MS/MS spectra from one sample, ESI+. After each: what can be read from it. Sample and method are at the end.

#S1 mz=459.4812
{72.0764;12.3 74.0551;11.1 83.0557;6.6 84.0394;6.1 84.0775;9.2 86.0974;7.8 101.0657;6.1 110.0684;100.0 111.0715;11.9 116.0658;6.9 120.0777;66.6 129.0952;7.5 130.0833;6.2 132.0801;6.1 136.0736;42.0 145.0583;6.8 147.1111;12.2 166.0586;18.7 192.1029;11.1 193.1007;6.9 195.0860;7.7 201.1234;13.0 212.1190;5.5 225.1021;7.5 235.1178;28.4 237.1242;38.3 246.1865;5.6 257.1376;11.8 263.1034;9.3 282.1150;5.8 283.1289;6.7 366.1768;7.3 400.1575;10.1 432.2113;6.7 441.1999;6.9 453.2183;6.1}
By mass alone: 147.1111 C6H15N2O2+, 132.0801 C9H10N+. Formula: undetermined. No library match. Retention time: 243 s.

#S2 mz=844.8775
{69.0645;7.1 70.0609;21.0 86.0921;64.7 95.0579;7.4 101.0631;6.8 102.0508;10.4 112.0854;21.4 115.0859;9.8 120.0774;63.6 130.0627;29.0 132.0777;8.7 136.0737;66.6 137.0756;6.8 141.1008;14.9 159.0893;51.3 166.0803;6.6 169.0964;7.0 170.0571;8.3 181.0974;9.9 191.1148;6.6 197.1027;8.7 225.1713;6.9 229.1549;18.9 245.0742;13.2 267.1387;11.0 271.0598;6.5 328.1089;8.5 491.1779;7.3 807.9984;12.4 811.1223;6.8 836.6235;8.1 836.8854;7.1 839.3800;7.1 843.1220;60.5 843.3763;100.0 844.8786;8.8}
By mass alone: 115.0859 C5H11N2O+. Formula: undetermined. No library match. Retention time: 256 s.

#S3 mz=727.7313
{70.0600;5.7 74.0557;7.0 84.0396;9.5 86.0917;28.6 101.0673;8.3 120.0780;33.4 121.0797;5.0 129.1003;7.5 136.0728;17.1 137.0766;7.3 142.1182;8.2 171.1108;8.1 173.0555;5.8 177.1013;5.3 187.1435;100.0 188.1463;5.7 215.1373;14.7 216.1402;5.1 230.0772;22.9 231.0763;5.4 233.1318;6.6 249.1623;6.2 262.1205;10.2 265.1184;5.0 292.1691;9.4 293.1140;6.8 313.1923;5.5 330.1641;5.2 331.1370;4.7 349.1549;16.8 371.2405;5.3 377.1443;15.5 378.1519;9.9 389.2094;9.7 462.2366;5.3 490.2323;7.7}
Ranked ion formulas (unconfirmed): C45H95N2O4+, score 0.10. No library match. Retention time: 288 s.

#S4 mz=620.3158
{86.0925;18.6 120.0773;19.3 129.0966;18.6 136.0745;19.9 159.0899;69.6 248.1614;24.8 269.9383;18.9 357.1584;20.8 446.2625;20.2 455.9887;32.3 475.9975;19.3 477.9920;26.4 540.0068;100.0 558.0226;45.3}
Best ion formula, uncertain: C25H50NO16+. This spectrum alone may not be enough to confirm it. Some main peaks are unassigned, so the spectrum may be mixed. Retention time: 307 s.

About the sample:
Organism: Homo sapiens
Instrument: maXis
Study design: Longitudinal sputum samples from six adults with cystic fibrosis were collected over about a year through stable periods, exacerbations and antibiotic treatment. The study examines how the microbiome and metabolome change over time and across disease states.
Material: sputum
Extract: ethyl acetate and methanol
Method: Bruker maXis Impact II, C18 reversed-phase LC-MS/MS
Clinical group: cystic fibrosis
Dataset: Longitudinal CF Sputum Samples
